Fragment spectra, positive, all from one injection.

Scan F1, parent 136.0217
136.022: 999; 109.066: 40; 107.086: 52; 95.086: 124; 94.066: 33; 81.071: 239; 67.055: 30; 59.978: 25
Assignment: Unassigned. Retention time: 2364 s.

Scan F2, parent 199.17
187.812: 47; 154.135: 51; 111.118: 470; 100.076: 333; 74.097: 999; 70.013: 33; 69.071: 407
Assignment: Small ions: 111.118 C8H15+. Retention time: 2358 s.

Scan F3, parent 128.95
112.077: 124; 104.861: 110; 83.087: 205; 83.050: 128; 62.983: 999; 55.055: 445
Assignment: Not annotated. Retention time: 2363 s.

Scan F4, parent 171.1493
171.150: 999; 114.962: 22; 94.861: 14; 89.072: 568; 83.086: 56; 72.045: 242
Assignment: Small ions: 89.072 C3H9N2O+, 83.086 C6H11+. Retention time: 2362 s.

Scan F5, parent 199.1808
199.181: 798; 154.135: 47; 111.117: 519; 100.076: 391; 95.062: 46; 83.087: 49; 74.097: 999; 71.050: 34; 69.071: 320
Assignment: Small ions: 111.117 C8H15+, 100.076 C5H10NO+, 74.097 C4H12N+. Retention time: 2356 s.

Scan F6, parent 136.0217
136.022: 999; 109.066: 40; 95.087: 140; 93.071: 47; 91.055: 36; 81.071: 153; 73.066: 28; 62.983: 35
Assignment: Unknown. Retention time: 2353 s.

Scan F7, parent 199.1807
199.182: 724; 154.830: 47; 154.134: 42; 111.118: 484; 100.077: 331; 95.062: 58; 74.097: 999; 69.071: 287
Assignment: Small ions: 111.118 C8H15+, 100.077 C5H10NO+. Retention time: 2346 s.

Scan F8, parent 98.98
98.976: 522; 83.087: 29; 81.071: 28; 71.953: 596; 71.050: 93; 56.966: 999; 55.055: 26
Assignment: Reads as inorganic or metal-containing ion. Estimated probability 0.80. Retention time: 2347 s.

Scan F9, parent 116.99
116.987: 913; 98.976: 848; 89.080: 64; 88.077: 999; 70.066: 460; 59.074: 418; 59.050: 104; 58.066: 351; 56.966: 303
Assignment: Unknown. Retention time: 2361 s.

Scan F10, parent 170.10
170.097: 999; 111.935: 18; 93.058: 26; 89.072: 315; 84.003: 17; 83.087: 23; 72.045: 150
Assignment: No confident match or formula. Retention time: 2346 s.

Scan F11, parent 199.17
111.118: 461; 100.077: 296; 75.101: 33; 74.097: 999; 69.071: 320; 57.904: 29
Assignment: Small ions: 111.118 C8H15+. Retention time: 2347 s.

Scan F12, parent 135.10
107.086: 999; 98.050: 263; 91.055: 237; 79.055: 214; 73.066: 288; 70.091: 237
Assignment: Unassigned. Retention time: 2353 s.

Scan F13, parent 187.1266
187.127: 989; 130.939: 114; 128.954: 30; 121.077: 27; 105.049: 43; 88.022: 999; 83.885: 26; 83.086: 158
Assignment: Small ions: 83.086 C6H11+. Retention time: 2354 s.

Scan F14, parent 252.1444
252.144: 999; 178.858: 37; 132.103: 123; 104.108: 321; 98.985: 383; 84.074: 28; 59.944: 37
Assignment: Small ions: 132.103 C6H14NO2+, 104.108 C5H14NO+. Possible markers: 104.108 (choline). Retention time: 2361 s.

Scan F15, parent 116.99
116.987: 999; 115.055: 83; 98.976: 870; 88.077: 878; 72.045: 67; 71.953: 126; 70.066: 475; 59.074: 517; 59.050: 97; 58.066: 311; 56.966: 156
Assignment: Unknown. Retention time: 2351 s.

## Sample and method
Sample origin: Solirubrobacter_sp
Acquired on: Q Exactive
Preparation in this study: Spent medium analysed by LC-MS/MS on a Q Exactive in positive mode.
Method: Q Exactive, positive mode, LC-MS/MS
Treatment: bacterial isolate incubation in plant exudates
Material: spent medium
Strain: URHD0082
Study: Avena isolates exudates uptake
Repository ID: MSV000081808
